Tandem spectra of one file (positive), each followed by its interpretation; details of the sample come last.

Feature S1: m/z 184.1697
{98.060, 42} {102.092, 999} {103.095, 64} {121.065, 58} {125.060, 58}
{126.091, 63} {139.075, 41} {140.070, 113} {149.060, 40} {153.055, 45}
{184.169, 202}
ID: Likely formula C11H21NO ([M+H]+, ion C11H22NO+). Estimated probability 0.74. Elutes at 0.7 min.
Peak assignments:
  98.060 = C5H8NO+ (C6H14 lost)
  102.092 = C5H12NO+ (C6H10 lost)
  126.091 = C7H12NO+ (C4H10 lost)
  184.169 = C11H22NO+ precursor

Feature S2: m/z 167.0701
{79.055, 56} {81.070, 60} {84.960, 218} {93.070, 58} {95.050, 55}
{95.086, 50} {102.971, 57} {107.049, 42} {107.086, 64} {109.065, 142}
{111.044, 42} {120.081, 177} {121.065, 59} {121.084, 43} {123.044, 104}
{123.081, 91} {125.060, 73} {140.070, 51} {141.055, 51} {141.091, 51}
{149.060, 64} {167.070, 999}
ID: Precursor loses H2O to 149.060, C2H2O to 125.060, CO2 to 123.081, C3H2O3 to 81.070. Fragments with one fitting formula: 141.055 C7H9O3+, 125.060 C7H9O2+, 123.081 C8H11O+, 123.044 C7H7O2+, 121.065 C8H9O+, 111.044 C6H7O2+, 109.065 C7H9O+, 107.086 C8H11+, 107.049 C7H7O+, 95.086 C7H11+, 95.050 C6H7O+, 93.070 C7H9+, 81.070 C6H9+, 79.055 C6H7+. No formula scored well. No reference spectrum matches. Elutes at 0.8 min.

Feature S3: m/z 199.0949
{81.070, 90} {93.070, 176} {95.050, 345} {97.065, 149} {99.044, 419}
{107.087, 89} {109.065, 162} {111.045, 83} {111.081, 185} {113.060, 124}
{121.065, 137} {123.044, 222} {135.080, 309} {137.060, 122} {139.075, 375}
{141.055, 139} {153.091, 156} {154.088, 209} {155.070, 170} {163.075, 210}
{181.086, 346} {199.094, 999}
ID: Precursor loses H2O to 181.086, 2 H2O to 163.075, C2H4O2 to 139.075, CH2O2 + H2O to 135.080. Fragments with one fitting formula: 155.070 C8H11O3+, 141.055 C7H9O3+, 135.080 C9H11O+, 123.044 C7H7O2+, 121.065 C8H9O+, 113.060 C6H9O2+, 111.081 C7H11O+, 109.065 C7H9O+, 99.044 C5H7O2+. No formula scored well. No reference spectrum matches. Elutes at 0.7 min.

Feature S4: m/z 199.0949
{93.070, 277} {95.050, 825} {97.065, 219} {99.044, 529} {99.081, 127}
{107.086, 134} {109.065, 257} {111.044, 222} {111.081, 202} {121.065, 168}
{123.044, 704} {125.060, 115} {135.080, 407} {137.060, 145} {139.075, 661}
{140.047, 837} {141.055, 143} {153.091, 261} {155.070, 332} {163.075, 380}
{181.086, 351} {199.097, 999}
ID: Precursor loses H2O to 181.086, 2 H2O to 163.075, C2H4O2 to 139.075, CH2O2 + H2O to 135.080. Fragments with one fitting formula: 155.070 C8H11O3+, 141.055 C7H9O3+, 135.080 C9H11O+, 125.060 C7H9O2+, 123.044 C7H7O2+, 121.065 C8H9O+, 111.081 C7H11O+, 111.044 C6H7O2+, 109.065 C7H9O+, 107.086 C8H11+, 99.081 C6H11O+, 99.044 C5H7O2+. No formula scored well. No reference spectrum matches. Elutes at 0.8 min.

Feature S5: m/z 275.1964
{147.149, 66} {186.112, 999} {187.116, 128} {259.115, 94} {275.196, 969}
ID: Tentative composition C13H27N2O4+. This ion alone may not settle the call. Estimated probability 0.64. Elutes at 0.7 min.
Peak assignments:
  147.149 = C7H19N2O+
  186.112 = C9H16NO3+ (C4H11NO lost)
  275.196 = C13H27N2O4+ precursor

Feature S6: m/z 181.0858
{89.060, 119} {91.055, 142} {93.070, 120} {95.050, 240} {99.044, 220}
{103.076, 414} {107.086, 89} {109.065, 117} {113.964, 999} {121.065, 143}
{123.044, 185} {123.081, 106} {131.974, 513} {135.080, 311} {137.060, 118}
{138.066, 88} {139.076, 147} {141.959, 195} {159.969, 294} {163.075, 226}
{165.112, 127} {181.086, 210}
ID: Tentative composition C10H13O3+. Elutes at 0.7 min.

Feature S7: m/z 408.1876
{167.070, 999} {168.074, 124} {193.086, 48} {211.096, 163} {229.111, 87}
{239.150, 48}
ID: [M+NH4]+ of C17H26O10; a weak lead is COc1cc(CC(O)CO)cc(OC)c1OC1OC(CO)C(O)C(O)C1O or something close to it. Estimated probability 0.53. Elutes at 0.6 min.
Structure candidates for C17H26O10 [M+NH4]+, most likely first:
  COc1cc(CC(O)CO)cc(OC)c1OC1OC(CO)C(O)C(O)C1O, p=53%
  Todatriol glucoside, COc1cc(CC(O)COC2OC(CO)C(O)C(O)C2O)cc(O)c1OC, p=10%
  COc1cc(CC(O)COC2OC(CO)C(O)C(O)C2O)cc(OC)c1O, p=6%
  other, p=31%
Peak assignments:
  167.070 = C9H11O3+
  193.086 = C11H13O3+
  211.096 = C11H15O4+
  239.150 = C10H23O6+

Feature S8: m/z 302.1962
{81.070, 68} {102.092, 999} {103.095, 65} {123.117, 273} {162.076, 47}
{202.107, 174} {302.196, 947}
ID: [M+H]+ of C15H27NO5; a weak lead is CC1(C)CC(OC(=O)CCC(=O)O)CC(C)(C)N1CCO or something close to it. Estimated probability 0.51. Elutes at 0.6 min.
Structure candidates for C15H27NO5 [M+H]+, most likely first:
  CC1(C)CC(O)CC(C)(C)N1CCOC(=O)CCC(=O)O, p=30%
  CC1(C)CC(OC(=O)CCC(=O)O)CC(C)(C)N1CCO, p=30%
  other, p=40%
Peak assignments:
  81.070 = C6H9+
  102.092 = C5H12NO+
  123.117 = C9H15+
  162.076 = C6H12NO4+
  202.107 = C9H16NO4+
  302.196 = C15H28NO5+ precursor

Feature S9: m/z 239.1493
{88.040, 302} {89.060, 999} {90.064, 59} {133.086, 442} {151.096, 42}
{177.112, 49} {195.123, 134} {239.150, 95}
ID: Likely pentaethylene glycol, OCCOCCOCCOCCOCCO (C10H22O6, [M+H]+). Likely class: Organooxygen compounds. Estimated probability 0.88. Elutes at 0.8 min.
Structure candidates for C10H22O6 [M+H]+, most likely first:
  pentaethylene glycol, OCCOCCOCCOCCOCCO, p=88%
  other, p=12%
Peak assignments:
  89.060 = C4H9O2+ (piece *CCOCCO)
  151.096 = C6H15O4+ (piece *OCCOCCOCCO)
  195.123 = C8H19O5+ (C2H4O lost)
  239.150 = C10H23O6+ precursor

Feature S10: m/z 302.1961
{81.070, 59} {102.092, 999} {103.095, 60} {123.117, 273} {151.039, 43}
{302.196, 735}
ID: [M+H]+ of C15H27NO5; best candidate, uncertain: CC1(C)CC(OC(=O)CCC(=O)O)CC(C)(C)N1CCO. Estimated probability 0.66. Elutes at 0.8 min.
Structure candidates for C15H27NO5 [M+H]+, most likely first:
  CC1(C)CC(OC(=O)CCC(=O)O)CC(C)(C)N1CCO, p=66%
  CC1(C)CC(O)CC(C)(C)N1CCOC(=O)CCC(=O)O, p=5%
  CCON1C(C)(C)CC(OC(=O)CCC(=O)O)CC1(C)C, p=4%
  CC(O)N1C(C)(C)CC(OC(=O)CCC(=O)O)CC1(C)C, p=3%
  other, p=22%
Peak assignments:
  81.070 = C6H9+
  102.092 = C5H12NO+
  123.117 = C9H15+
  151.039 = C8H7O3+
  302.196 = C15H28NO5+ precursor

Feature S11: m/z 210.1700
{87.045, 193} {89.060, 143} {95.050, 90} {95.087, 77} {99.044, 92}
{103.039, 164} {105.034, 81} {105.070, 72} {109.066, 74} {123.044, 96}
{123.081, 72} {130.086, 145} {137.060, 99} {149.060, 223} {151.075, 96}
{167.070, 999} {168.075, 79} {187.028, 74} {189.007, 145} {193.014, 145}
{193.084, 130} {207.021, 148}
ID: No formula scored well. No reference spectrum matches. Elutes at 0.7 min.

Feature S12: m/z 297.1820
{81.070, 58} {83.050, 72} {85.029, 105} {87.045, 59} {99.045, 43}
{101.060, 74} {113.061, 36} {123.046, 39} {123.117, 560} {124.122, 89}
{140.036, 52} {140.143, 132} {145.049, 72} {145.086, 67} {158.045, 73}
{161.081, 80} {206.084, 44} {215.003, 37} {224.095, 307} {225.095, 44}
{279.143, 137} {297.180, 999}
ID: Fragments with one fitting formula: 158.045 C6H8NO4+, 145.086 C7H13O3+, 140.143 C9H18N+, 123.117 C9H15+, 101.060 C5H9O2+, 99.045 C5H7O2+, 87.045 C4H7O2+, 85.029 C4H5O2+, 83.050 C5H7O+, 81.070 C6H9+. No formula scored well. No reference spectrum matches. Elutes at 0.7 min.

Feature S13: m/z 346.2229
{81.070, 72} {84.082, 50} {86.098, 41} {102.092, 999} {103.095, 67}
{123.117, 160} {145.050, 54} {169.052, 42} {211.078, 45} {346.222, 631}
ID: Likely formula C17H31NO6 ([M+H]+, ion C17H32NO6+). A better scan would help confirm this. Estimated probability 0.91. Elutes at 0.7 min.
Structure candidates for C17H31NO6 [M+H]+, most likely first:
  CC1(C)CC(O)CC(C)(C)N1CCOC(=O)CCC(=O)OCCO (in silico), p=15%
  COC(=O)CC(OCCN1C(C)(C)CC(O)CC1(C)C)C(=O)OC, p=4%
  other, p=81%
Peak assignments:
  81.070 = C6H9+
  102.092 = C5H12NO+
  123.117 = C9H15+
  145.050 = C6H9O4+
  346.222 = C17H32NO6+ precursor

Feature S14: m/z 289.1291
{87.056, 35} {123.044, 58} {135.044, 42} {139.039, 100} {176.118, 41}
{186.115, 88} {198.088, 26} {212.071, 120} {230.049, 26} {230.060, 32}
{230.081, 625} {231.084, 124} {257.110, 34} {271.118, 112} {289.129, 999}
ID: Likely formula C14H16N4O3 ([M+H]+, ion C14H17N4O3+). Estimated probability 0.75. Elutes at 0.7 min.
Peak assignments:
  87.056 = C3H7N2O+
  123.044 = C7H7O2+
  135.044 = C8H7O2+
  139.039 = C7H7O3+
  176.118 = C10H14N3+
  186.115 = C12H14N2+•
  198.088 = C8H12N3O3+ (C6H5N lost)
  212.071 = C13H10NO2+ (CH7N3O lost)
  230.081 = C13H12NO3+ (CH5N3 lost)
  289.129 = C14H17N4O3+ precursor

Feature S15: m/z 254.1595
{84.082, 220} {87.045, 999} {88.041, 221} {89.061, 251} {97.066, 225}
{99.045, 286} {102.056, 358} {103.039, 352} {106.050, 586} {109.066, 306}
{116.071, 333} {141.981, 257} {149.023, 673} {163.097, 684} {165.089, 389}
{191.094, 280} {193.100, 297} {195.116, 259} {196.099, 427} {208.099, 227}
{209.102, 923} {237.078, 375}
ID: Tentative composition C10H24NO6+. Elutes at 0.6 min.

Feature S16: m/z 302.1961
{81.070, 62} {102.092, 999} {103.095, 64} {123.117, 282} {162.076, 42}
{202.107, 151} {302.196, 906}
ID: [M+H]+ of C15H27NO5; a weak lead is CC1(C)CC(OC(=O)CCC(=O)O)CC(C)(C)N1CCO or something close to it. Estimated probability 0.51. Elutes at 0.7 min.
Structure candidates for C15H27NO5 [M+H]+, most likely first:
  CC1(C)CC(O)CC(C)(C)N1CCOC(=O)CCC(=O)O, p=30%
  CC1(C)CC(OC(=O)CCC(=O)O)CC(C)(C)N1CCO, p=30%
  other, p=40%
Peak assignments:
  81.070 = C6H9+
  102.092 = C5H12NO+
  123.117 = C9H15+
  162.076 = C6H12NO4+
  202.107 = C9H16NO4+
  302.196 = C15H28NO5+ precursor

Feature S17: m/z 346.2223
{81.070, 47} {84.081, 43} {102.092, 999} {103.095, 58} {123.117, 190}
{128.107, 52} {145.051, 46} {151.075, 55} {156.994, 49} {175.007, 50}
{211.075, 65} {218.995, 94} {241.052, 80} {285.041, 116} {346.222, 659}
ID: Tentative composition C17H32NO6+. Estimated probability 0.50. Elutes at 0.8 min.
Peak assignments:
  81.070 = C6H9+
  84.081 = C5H10N+
  102.092 = C5H12NO+
  123.117 = C9H15+
  128.107 = C7H14NO+
  151.075 = C9H11O2+
  346.222 = C17H32NO6+ precursor

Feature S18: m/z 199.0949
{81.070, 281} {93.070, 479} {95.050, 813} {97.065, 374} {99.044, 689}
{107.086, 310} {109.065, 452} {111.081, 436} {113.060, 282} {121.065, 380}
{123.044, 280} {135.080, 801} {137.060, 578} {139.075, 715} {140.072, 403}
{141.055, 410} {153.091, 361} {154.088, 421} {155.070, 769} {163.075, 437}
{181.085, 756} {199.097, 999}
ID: Precursor loses H2O to 181.085, 2 H2O to 163.075, CH2O2 to 153.091, CH2O2 + H2O to 135.080. Fragments with one fitting formula: 155.070 C8H11O3+, 141.055 C7H9O3+, 135.080 C9H11O+, 123.044 C7H7O2+, 121.065 C8H9O+, 113.060 C6H9O2+, 111.081 C7H11O+, 109.065 C7H9O+, 107.086 C8H11+, 99.044 C5H7O2+. No formula scored well. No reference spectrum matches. Elutes at 0.6 min.

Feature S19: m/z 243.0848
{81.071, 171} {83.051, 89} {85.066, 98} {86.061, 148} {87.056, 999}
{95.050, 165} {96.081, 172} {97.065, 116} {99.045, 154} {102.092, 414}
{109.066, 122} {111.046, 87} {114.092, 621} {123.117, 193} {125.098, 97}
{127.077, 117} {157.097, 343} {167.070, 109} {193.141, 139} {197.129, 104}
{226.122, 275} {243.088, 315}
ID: Fragments with one fitting formula: 99.045 C5H7O2+, 97.065 C6H9O+, 96.081 C6H10N+, 95.050 C6H7O+, 87.056 C3H7N2O+, 86.061 C4H8NO+. No formula scored well. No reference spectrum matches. Elutes at 0.6 min.

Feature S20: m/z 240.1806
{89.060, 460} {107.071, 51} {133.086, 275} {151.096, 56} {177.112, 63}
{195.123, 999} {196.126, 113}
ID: Likely 3,6,9,12-Tetraoxatetradecan-1-ol, CCOCCOCCOCCOCCO (C10H22O5, [M+NH4]+). Likely class: Organooxygen compounds. Estimated probability 0.73. Elutes at 0.6 min.
Structure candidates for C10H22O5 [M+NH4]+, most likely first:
  3,6,9,12-Tetraoxatetradecan-1-ol, CCOCCOCCOCCOCCO, p=73%
  other, p=27%
Peak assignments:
  89.060 = C4H9O2+
  107.071 = C4H11O3+ (piece *OCCOCCO)
  151.096 = C6H15O4+ (piece *OCCOCCOCCO)
  195.123 = C8H19O5+ (C2H7N lost)

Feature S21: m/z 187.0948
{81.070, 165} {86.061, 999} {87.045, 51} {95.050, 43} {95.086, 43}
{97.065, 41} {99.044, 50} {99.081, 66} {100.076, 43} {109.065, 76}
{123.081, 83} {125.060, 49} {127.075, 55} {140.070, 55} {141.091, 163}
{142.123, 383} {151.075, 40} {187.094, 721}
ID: Fragments with one fitting formula: 141.091 C8H13O2+, 140.070 C7H10NO2+, 127.075 C7H11O2+, 123.081 C8H11O+, 109.065 C7H9O+. No formula scored well. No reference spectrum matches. Elutes at 0.7 min.

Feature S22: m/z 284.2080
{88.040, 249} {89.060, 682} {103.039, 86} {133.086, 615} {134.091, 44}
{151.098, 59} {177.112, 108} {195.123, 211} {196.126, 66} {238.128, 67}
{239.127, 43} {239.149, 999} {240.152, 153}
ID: Fragments with one fitting formula: 151.098 C7H11N4+. No formula scored well. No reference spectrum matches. Elutes at 0.8 min.

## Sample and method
Listed for the study as a whole: Homo sapiens, environmental samples
MS platform: Orbitrap (Q-Exactive)
Preparation in this study: Swab samples analysed by untargeted LC-MS/MS on a Q-Exactive Orbitrap.
Study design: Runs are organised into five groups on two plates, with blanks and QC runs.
Material: swab
